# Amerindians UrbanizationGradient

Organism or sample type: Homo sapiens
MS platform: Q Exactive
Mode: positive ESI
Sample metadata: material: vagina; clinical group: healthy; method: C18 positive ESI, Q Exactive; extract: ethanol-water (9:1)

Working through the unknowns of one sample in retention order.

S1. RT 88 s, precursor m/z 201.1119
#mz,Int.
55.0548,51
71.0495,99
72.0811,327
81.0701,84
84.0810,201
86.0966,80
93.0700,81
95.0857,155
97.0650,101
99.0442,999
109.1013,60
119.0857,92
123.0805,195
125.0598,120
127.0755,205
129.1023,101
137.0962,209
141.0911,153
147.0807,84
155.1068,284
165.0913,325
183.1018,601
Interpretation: Losses from the precursor: H2O to 183.1018, 2 H2O to 165.0913, CH2O2 to 155.1068, CH2O2 + H2O to 137.0962. Fragments with one fitting formula: 109.1013 C8H13+, 95.0857 C7H11+, 93.0700 C7H9+, 84.0810 C5H10N+, 81.0701 C6H9+, 72.0811 C4H10N+, 71.0495 C4H7O+, 55.0548 C4H7+.

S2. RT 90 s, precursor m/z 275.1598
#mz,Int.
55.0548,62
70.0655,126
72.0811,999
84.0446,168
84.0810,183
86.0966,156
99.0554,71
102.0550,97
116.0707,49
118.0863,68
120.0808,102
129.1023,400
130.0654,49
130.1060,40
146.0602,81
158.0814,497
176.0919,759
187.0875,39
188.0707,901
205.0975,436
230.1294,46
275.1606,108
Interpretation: Likely formula C12H22N2O5 ([M+H]+, ion C12H23N2O5+). Likely class: Carboxylic acids and derivatives.
Chance of each structure for C12H22N2O5 [M+H]+: CCOC(=O)C(CCC(=O)O)NC(=O)C(N)C(C)C (in silico): 0.11 | something else: 0.89
Annotated peaks: 275.1606 precursor | 205.0975 C11H13N2O2+ | 176.0919 C7H14NO4+ | 158.0814 C7H12NO3+ | 146.0602 C9H8NO+ | 130.0654 C9H8N+ | 129.1023 C6H13N2O+ | 120.0808 C8H10N+ | 118.0863 C5H12NO2+ | 116.0707 C5H10NO2+ | 102.0550 C4H8NO2+ | 99.0554 C4H7N2O+ | 86.0966 C5H12N+ | 84.0810 C5H10N+ | 84.0446 C4H6NO+ | 72.0811 C4H10N+ | 70.0655 C4H8N+ | 55.0548 C4H7+

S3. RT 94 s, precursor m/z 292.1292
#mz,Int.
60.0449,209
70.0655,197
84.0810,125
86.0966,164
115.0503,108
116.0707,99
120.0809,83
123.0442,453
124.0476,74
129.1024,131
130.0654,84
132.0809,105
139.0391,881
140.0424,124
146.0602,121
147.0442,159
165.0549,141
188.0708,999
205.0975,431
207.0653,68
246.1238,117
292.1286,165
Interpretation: Likely NC(CO)C(=O)NC(Cc1c[nH]c2ccccc12)C(=O)O or a close isomer (C14H17N3O4, [M+H]+).
Chance of each structure for C14H17N3O4 [M+H]+: NC(CO)C(=O)NC(Cc1c[nH]c2ccccc12)C(=O)O: 0.74 | something else: 0.26
Annotated peaks: 292.1286 precursor | 246.1238 C13H16N3O2+ | 207.0653 C11H11O4+ | 205.0975 C11H13N2O2+ | 188.0708 C11H10NO2+ | 165.0549 C9H9O3+ | 147.0442 C9H7O2+ | 146.0602 C9H8NO+ | 139.0391 C7H7O3+ | 132.0809 C9H10N+ | 130.0654 C9H8N+ | 129.1024 C6H13N2O+ | 123.0442 C7H7O2+ | 120.0809 C8H10N+ | 116.0707 C5H10NO2+ | 115.0503 C4H7N2O2+ | 86.0966 C5H12N+ | 84.0810 C5H10N+ | 70.0655 C4H8N+ | 60.0449 C2H6NO+

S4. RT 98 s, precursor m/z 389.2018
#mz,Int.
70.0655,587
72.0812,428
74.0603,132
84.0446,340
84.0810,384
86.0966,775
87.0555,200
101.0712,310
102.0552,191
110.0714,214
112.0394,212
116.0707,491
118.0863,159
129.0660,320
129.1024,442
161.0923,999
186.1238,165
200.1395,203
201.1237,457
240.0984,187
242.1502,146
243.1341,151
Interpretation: Losses from the precursor: C8H13NO5 to 186.1238. Fragments with one fitting formula: 161.0923 C6H13N2O3+, 129.0660 C5H9N2O2+, 118.0863 C5H12NO2+, 116.0707 C5H10NO2+, 112.0394 C5H6NO2+, 102.0552 C4H8NO2+, 101.0712 C4H9N2O+, 87.0555 C3H7N2O+, 86.0966 C5H12N+, 84.0810 C5H10N+, 84.0446 C4H6NO+, 74.0603 C3H8NO+, 72.0812 C4H10N+, 70.0655 C4H8N+.

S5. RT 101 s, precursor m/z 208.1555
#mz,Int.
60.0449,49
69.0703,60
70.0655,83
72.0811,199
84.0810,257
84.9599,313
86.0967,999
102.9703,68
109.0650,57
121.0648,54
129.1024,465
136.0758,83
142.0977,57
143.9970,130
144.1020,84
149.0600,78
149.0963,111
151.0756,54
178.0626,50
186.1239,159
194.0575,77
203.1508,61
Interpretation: Best ion formula, uncertain: C9H22NO4+. The call may need more than this one scan.
Annotated peaks: 109.0650 C7H9O+ | 69.0703 C5H9+

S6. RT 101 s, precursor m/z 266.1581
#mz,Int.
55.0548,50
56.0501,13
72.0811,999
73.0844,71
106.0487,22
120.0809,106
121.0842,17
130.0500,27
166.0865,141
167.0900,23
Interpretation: [M+H]+ of C14H20N2O3; a weak lead is Valylphenylalanine, CC(C)C(N)C(=O)NC(Cc1ccccc1)C(=O)O or something close to it. What was isolated is the M+1 isotope of that ion.

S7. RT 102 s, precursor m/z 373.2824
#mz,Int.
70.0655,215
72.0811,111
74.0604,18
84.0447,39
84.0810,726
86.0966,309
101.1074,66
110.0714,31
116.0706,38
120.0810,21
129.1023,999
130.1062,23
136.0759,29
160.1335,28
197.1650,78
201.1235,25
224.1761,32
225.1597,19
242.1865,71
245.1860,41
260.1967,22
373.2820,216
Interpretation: [M+H]+ of C18H36N4O4; a weak lead is Lys-Ile-Leu, CCC(C)C(NC(=O)C(N)CCCCN)C(=O)NC(CC(C)C)C(=O)O or something close to it.
Annotated peaks: 373.2820 precursor | 245.1860 C12H25N2O3+ | 242.1865 C12H24N3O2+ | 197.1650 C11H21N2O+ | 129.1023 C6H13N2O+ | 101.1074 C5H13N2+ | 86.0966 C5H12N+ | 84.0810 C5H10N+ | 72.0811 C4H10N+ | 70.0655 C4H8N+

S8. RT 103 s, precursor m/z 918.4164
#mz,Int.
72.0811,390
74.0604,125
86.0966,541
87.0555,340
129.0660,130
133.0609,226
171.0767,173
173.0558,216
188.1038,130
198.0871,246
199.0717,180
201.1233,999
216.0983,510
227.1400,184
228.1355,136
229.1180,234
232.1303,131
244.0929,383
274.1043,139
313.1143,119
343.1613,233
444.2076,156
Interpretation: Fragments with one fitting formula: 173.0558 C6H9N2O4+, 129.0660 C5H9N2O2+, 87.0555 C3H7N2O+, 86.0966 C5H12N+, 74.0604 C3H8NO+, 72.0811 C4H10N+.

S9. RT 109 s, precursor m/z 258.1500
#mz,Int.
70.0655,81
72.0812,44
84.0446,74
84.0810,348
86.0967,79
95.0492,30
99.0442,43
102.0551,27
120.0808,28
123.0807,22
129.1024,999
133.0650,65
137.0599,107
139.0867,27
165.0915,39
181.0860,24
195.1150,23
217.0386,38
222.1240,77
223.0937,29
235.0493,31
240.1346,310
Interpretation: Fragments with one fitting formula: 86.0967 C5H12N+, 84.0810 C5H10N+, 84.0446 C4H6NO+, 70.0655 C4H8N+.

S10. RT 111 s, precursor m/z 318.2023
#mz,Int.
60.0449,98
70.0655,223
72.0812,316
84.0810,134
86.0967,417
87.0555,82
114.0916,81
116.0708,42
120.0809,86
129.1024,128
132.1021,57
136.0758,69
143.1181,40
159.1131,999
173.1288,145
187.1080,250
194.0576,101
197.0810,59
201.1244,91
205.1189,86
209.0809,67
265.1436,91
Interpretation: [M+H]+ of C14H27N3O5; a weak lead is Ser-Val-Leu, CC(C)CC(NC(=O)C(NC(=O)C(N)CO)C(C)C)C(=O)O or something close to it. Likely class: Carboxylic acids and derivatives.
Chance of each structure for C14H27N3O5 [M+H]+: Ser-Val-Ile, CCC(C)C(NC(=O)C(NC(=O)C(N)CO)C(C)C)C(=O)O: 0.20 | Ser-Val-Leu, CC(C)CC(NC(=O)C(NC(=O)C(N)CO)C(C)C)C(=O)O: 0.15 | Ser-Leu-Val, CC(C)CC(NC(=O)C(N)CO)C(=O)NC(C(=O)O)C(C)C: 0.07 | something else: 0.58
Annotated peaks: 205.1189 C8H17N2O4+ | 201.1244 C9H17N2O3+ | 187.1080 C8H15N2O3+ | 173.1288 C8H17N2O2+ | 159.1131 C7H15N2O2+ | 136.0758 C8H10NO+ | 132.1021 C6H14NO2+ | 129.1024 C6H13N2O+ | 120.0809 C8H10N+ | 116.0708 C5H10NO2+ | 114.0916 C6H12NO+ | 87.0555 C3H7N2O+ | 86.0967 C5H12N+ | 84.0810 C5H10N+ | 72.0812 C4H10N+ | 70.0655 C4H8N+ | 60.0449 C2H6NO+

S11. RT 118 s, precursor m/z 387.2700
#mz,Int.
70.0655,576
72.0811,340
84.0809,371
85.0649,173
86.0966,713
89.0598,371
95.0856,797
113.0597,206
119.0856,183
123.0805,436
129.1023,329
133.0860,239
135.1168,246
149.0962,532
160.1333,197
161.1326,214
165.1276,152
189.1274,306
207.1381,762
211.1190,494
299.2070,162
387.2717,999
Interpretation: Fragments with one fitting formula: 161.1326 C12H17+, 135.1168 C10H15+, 119.0856 C9H11+, 95.0856 C7H11+, 89.0598 C4H9O2+, 86.0966 C5H12N+, 84.0809 C5H10N+, 72.0811 C4H10N+, 70.0655 C4H8N+.

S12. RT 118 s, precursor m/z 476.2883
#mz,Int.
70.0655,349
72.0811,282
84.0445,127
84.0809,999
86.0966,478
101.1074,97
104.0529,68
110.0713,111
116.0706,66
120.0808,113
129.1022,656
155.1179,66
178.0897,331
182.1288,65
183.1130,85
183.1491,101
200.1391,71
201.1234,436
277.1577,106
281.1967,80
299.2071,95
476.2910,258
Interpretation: Fragments with one fitting formula: 120.0808 C8H10N+, 116.0706 C5H10NO2+, 101.1074 C5H13N2+, 86.0966 C5H12N+, 84.0809 C5H10N+, 84.0445 C4H6NO+, 72.0811 C4H10N+, 70.0655 C4H8N+.

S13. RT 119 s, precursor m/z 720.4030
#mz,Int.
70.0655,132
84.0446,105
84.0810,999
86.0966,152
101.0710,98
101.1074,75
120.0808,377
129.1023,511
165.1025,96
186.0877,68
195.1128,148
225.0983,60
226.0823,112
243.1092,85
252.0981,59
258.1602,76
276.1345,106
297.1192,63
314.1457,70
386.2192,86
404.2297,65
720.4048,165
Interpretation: Fragments with one fitting formula: 120.0808 C8H10N+, 101.1074 C5H13N2+, 101.0710 C4H9N2O+, 86.0966 C5H12N+, 84.0810 C5H10N+, 84.0446 C4H6NO+, 70.0655 C4H8N+.

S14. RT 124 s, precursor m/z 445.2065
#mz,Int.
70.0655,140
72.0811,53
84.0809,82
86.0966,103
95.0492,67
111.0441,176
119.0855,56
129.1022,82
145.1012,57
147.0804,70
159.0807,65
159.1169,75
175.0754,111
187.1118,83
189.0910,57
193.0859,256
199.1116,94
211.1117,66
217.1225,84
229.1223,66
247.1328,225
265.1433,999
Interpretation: Losses from the precursor: C6H12O6 to 265.1433. Fragments with one fitting formula: 159.1169 C12H15+, 145.1012 C11H13+, 119.0855 C9H11+, 86.0966 C5H12N+, 84.0809 C5H10N+, 72.0811 C4H10N+, 70.0655 C4H8N+.

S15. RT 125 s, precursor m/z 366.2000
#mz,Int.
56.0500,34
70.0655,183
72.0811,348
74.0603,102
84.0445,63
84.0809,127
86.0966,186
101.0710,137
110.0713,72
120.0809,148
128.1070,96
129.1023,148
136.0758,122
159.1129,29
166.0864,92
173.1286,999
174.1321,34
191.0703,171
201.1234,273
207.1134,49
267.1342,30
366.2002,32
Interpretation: [M+H]+ of C18H27N3O5; a weak lead is Thr-Val-Phe, CC(C)C(NC(=O)C(N)C(C)O)C(=O)NC(Cc1ccccc1)C(=O)O or something close to it.
Chance of each structure for C18H27N3O5 [M+H]+: Val-Thr-Phe, CC(C)C(N)C(=O)NC(C(=O)NC(Cc1ccccc1)C(=O)O)C(C)O: 0.26 | Thr-Val-Phe, CC(C)C(NC(=O)C(N)C(C)O)C(=O)NC(Cc1ccccc1)C(=O)O: 0.08 | something else: 0.66
Annotated peaks: 366.2002 precursor | 207.1134 C11H15N2O2+ | 201.1234 C9H17N2O3+ | 191.0703 C11H11O3+ | 173.1286 C8H17N2O2+ | 166.0864 C9H12NO2+ | 136.0758 C8H10NO+ | 129.1023 C6H13N2O+ | 128.1070 C7H14NO+ | 120.0809 C8H10N+ | 110.0713 C5H8N3+ | 101.0710 C4H9N2O+ | 86.0966 C5H12N+ | 84.0809 C5H10N+ | 84.0445 C4H6NO+ | 74.0603 C3H8NO+ | 72.0811 C4H10N+ | 70.0655 C4H8N+

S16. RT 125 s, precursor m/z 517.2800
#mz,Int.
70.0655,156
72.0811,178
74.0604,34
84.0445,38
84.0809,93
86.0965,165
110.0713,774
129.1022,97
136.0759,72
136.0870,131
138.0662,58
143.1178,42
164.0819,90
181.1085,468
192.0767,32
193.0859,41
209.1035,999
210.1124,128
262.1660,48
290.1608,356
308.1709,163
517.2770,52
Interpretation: Fragments with one fitting formula: 138.0662 C6H8N3O+, 86.0965 C5H12N+, 84.0809 C5H10N+, 72.0811 C4H10N+, 70.0655 C4H8N+.

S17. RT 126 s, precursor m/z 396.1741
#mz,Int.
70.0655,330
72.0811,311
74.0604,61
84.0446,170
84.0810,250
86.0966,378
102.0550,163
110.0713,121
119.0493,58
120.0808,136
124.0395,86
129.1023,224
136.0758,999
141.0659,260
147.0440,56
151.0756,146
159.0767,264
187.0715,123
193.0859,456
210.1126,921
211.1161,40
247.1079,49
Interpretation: Fragments with one fitting formula: 159.0767 C6H11N2O3+, 141.0659 C6H9N2O2+, 120.0808 C8H10N+, 102.0550 C4H8NO2+, 86.0966 C5H12N+, 84.0810 C5H10N+, 84.0446 C4H6NO+, 74.0604 C3H8NO+, 72.0811 C4H10N+, 70.0655 C4H8N+.

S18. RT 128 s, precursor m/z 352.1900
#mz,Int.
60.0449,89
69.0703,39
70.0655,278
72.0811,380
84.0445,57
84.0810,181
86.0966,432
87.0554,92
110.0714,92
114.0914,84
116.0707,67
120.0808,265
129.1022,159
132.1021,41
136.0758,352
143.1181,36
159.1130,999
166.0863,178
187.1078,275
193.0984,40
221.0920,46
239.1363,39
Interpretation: Fragments with one fitting formula: 120.0808 C8H10N+, 116.0707 C5H10NO2+, 87.0554 C3H7N2O+, 86.0966 C5H12N+, 84.0810 C5H10N+, 84.0445 C4H6NO+, 72.0811 C4H10N+, 70.0655 C4H8N+, 60.0449 C2H6NO+. Candidate ion formulas, none certain: C14H30N3O5S+ (97% of fragment height).

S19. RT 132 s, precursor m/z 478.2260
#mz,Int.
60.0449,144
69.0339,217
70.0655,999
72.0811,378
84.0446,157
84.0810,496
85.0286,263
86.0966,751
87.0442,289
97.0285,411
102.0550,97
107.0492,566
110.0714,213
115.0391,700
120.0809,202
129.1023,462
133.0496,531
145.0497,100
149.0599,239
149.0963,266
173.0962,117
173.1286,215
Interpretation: Best ion formula, uncertain: C21H36NO11+.
Annotated peaks: 173.0962 C12H13O+ | 149.0963 C10H13O+ | 149.0599 C9H9O2+ | 145.0497 C6H9O4+ | 133.0496 C5H9O4+ | 115.0391 C5H7O3+ | 107.0492 C7H7O+ | 97.0285 C5H5O2+ | 87.0442 C4H7O2+ | 85.0286 C4H5O2+ | 69.0339 C4H5O+

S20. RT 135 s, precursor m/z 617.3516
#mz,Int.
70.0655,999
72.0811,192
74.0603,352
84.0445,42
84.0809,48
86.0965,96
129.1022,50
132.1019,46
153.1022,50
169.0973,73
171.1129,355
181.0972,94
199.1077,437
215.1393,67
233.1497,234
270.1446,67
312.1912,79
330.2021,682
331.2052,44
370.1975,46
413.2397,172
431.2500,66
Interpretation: Best ion formula, uncertain: C27H49N6O10+.
Chance of each structure for C27H48N6O10 [M+H]+: CC(C)CC(NC(=O)C(NC(=O)C1CCCN1C(=O)C(NC(=O)C(CO)NC(=O)C(N)C(C)C)C(C)O)C(C)O)C(=O)O: 0.15 | something else: 0.85
Annotated peaks: 431.2500 C19H35N4O7+ | 370.1975 C17H28N3O6+ | 330.2021 C15H28N3O5+ | 312.1912 C15H26N3O4+ | 270.1446 C12H20N3O4+ | 233.1497 C10H21N2O4+ | 215.1393 C10H19N2O3+ | 199.1077 C9H15N2O3+ | 181.0972 C9H13N2O2+ | 171.1129 C8H15N2O2+ | 169.0973 C8H13N2O2+ | 153.1022 C8H13N2O+ | 132.1019 C6H14NO2+ | 129.1022 C6H13N2O+ | 86.0965 C5H12N+ | 84.0809 C5H10N+ | 84.0445 C4H6NO+ | 74.0603 C3H8NO+ | 72.0811 C4H10N+ | 70.0655 C4H8N+

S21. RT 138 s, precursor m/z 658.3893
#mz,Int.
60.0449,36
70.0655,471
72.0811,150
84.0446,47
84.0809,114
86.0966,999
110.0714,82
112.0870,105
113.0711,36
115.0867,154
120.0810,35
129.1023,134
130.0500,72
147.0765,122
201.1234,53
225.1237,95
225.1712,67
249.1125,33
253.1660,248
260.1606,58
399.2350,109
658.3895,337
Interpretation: Fragments with one fitting formula: 147.0765 C5H11N2O3+, 130.0500 C5H8NO3+, 115.0867 C5H11N2O+, 86.0966 C5H12N+, 84.0809 C5H10N+, 72.0811 C4H10N+, 70.0655 C4H8N+.

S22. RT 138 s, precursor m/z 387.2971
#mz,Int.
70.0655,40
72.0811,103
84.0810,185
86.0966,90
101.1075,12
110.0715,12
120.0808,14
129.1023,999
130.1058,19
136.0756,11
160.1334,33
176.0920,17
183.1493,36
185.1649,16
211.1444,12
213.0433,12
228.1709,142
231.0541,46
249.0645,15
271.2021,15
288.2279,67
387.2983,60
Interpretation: Fragments with one fitting formula: 86.0966 C5H12N+, 84.0810 C5H10N+, 72.0811 C4H10N+. Candidate ion formulas, none certain: C19H39N4O4+ (88% of fragment height).
